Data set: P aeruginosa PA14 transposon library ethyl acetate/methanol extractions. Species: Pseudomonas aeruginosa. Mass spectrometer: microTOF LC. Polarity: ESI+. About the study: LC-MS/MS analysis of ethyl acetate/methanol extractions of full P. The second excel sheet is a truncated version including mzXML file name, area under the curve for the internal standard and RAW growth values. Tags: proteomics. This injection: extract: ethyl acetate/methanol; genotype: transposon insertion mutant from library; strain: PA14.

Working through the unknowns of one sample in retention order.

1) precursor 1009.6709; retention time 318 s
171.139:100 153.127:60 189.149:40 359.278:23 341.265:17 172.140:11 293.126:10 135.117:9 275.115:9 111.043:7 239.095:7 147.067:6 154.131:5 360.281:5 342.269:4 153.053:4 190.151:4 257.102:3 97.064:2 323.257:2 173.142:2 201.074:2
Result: Tentatively Rha-C10-C10, CCCCCCCC(CC(=O)O)OC(=O)CC(CCCCCCC)OC1OC(C)C(O)C(O)C1O or a related isomer (C26H48O9, [2M+H]+). Likely class: Fatty Acyls. Another ion of the same compound would help confirm this.
Peaks: 359.278 C20H39O5+ | 341.265 C20H37O4+ | 293.126 C12H21O8+ | 275.115 C12H19O7+ | 189.149 C10H21O3+ | 171.139 C10H19O2+ | 153.127 C10H17O+ | 147.067 C6H11O4+ | 135.117 C10H15+ | 111.043 C6H7O2+

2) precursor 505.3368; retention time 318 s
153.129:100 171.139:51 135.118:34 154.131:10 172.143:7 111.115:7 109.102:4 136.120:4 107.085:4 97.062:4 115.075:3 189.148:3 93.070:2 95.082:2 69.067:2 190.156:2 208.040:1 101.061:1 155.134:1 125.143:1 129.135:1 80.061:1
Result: Likely Rha-C10-C10, CCCCCCCC(CC(=O)O)OC(=O)CC(CCCCCCC)OC1OC(C)C(O)C(O)C1O or a close isomer (C26H48O9, [M+H]+). Likely class: Fatty Acyls.
Ranked candidates for C26H48O9 [M+H]+: Rha-C10-C10, CCCCCCCC(CC(=O)O)OC(=O)CC(CCCCCCC)OC1OC(C)C(O)C(O)C1O 79% | other 21%
Peaks: 171.139 C10H19O2+ | 153.129 C10H17O+ | 135.118 C10H15+ | 111.115 C8H15+ | 109.102 C8H13+ | 107.085 C8H11+

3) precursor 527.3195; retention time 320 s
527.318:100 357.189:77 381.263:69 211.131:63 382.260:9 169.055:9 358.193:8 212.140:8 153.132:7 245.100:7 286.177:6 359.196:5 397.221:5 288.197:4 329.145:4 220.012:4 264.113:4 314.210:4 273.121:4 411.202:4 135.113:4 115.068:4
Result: Likely Rha-C10-C10, CCCCCCCC(CC(=O)O)OC(=O)CC(CCCCCCC)OC1OC(C)C(O)C(O)C1O or a close isomer (C26H48O9, [M+Na]+). Likely class: Fatty Acyls.
Ranked candidates for C26H48O9 [M+Na]+: Rha-C10-C10, CCCCCCCC(CC(=O)O)OC(=O)CC(CCCCCCC)OC1OC(C)C(O)C(O)C1O 76% | other 24%
Peaks: 527.318 precursor | 411.202 C19H32NaO8+ (loss of C7H16O) | 397.221 C19H34NaO7+ (loss of C7H14O2) | 273.121 C9H21O9+

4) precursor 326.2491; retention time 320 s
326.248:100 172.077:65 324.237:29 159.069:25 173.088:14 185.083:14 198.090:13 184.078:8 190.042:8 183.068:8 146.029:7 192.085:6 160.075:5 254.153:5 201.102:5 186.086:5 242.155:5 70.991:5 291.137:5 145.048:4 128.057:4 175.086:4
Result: Ion C22H32NO+, likely [M+H]+ of C22H31NO; structure open. Likely class: Quinolines and derivatives.
Ranked candidates for C22H31NO [M+H]+: 2-[(E)-tridec-4-enyl]-1H-quinolin-4-one, CCCCCCCCC=CCCCc1cc(=O)c2ccccc2[nH]1 10% | 3-[(E)-dodec-1-enyl]-2-methyl-1H-quinolin-4-one, CCCCCCCCCCC=Cc1c(C)[nH]c2ccccc2c1=O 9% | 2-[(Z)-dodec-5-enyl]-1-methylquinolin-4-one, CCCCCCC=CCCCCc1cc(=O)c2ccccc2n1C 4% | other 77%
Peaks: 326.248 precursor | 254.153 C17H20NO+ (loss of C5H12) | 242.155 C16H20NO+ (loss of C6H12) | 198.090 C13H12NO+ (loss of C9H20) | 172.077 C11H10NO+ (loss of C11H22) | 160.075 C10H10NO+ (loss of C12H22)

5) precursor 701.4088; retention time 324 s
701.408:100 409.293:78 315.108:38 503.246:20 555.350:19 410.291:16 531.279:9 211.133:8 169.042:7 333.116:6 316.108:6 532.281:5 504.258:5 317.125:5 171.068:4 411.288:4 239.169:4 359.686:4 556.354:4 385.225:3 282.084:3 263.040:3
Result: Tentatively CCCCCCCCCC(CC(=O)O)OC(=O)CC(CCCCCCC)OC1OC(C)C(O)C(O)C1OC1OC(C)C(O)C(O)C1O or a related isomer (C34H62O13, [M+Na]+).
Ranked candidates for C34H62O13 [M+Na]+: CCCCCCCCCC(CC(=O)O)OC(=O)CC(CCCCCCC)OC1OC(C)C(O)C(O)C1OC1OC(C)C(O)C(O)C1O 38% | other 62%
Peaks: 701.408 precursor | 555.350 C28H52NaO9+ (loss of C6H10O4) | 385.225 C20H33O7+ | 317.125 C14H21O8+ | 211.133 C12H19O3+

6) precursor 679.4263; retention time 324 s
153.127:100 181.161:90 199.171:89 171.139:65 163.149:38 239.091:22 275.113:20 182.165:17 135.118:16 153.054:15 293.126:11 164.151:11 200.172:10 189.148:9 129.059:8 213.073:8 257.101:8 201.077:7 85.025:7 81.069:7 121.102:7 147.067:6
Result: Tentatively CCCCCCCCCC(CC(=O)OC(CCCCCCC)CC(=O)O)OC1OC(C)C(O)C(O)C1OC1OC(C)C(O)C(O)C1O or a related isomer (C34H62O13, [M+H]+). Likely class: Fatty Acyls.
Ranked candidates for C34H62O13 [M+H]+: CCCCCCCCCC(CC(=O)OC(CCCCCCC)CC(=O)O)OC1OC(C)C(O)C(O)C1OC1OC(C)C(O)C(O)C1O 18% | CCCCCCCCCC(CC(=O)O)OC(=O)CC(CCCCCCC)OC1OC(C)C(O)C(O)C1OC1OC(C)C(O)C(O)C1O 14% | other 68%
Peaks: 293.126 C12H21O8+ | 275.113 C12H19O7+ | 257.101 C12H17O6+ | 239.091 C12H15O5+ | 201.077 C9H13O5+ | 199.171 C12H23O2+ | 189.148 C10H21O3+ | 181.161 C12H21O+ | 171.139 C10H19O2+ | 163.149 C12H19+ | 153.127 C10H17O+ | 153.054 C8H9O3+ | 147.067 C6H11O4+ | 135.118 C10H15+ | 121.102 C9H13+ | 81.069 C6H9+

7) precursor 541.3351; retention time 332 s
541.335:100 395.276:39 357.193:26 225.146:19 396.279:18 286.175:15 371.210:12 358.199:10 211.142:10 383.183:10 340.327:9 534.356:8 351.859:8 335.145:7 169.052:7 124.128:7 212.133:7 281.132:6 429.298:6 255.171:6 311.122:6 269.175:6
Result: Ion C27H50NaO9+, likely [M+Na]+ of C27H50O9; structure open. Likely class: Fatty Acyls. This scan alone may not settle the call.
Ranked candidates for C27H50O9 [M+Na]+: CCCCCCCCC(CC(=O)OC(CCCCCCC)CC(=O)O)OC1OC(C)C(O)C(O)C1O 5% | CCCCCCCCC(CC(=O)O)OC(=O)CC(CCCCCCC)OC1OC(C)C(O)C(O)C1O (in silico) 5% | other 90%
Peaks: 541.335 precursor | 395.276 C21H40NaO5+ (loss of C6H10O4) | 371.210 C19H31O7+ (loss of C8H19NaO2) | 357.193 C18H29O7+ (loss of C9H21NaO2) | 225.146 C11H22NaO3+

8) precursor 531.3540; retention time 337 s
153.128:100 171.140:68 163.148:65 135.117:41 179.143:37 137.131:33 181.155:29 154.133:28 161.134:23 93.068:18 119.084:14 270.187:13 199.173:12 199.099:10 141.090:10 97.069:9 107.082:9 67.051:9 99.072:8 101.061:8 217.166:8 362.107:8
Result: Best ion formula, uncertain: C28H51O9+.
Ranked candidates for C28H50O9 [M+H]+: CCCCCCC=CCC(CC(=O)OC(CCCCCCC)CC(=O)O)OC1OC(C)C(O)C(O)C1O 30% | CCCCC=CCC(CC(=O)OC(CCCCCCCCC)CC(=O)O)OC1OC(C)C(O)C(O)C1O 4% | other 66%
Peaks: 179.143 C12H19O+ | 171.140 C10H19O2+ | 163.148 C12H19+ | 161.134 C12H17+ | 153.128 C10H17O+ | 141.090 C8H13O2+ | 137.131 C10H17+ | 135.117 C10H15+ | 101.061 C5H9O2+ | 93.068 C7H9+
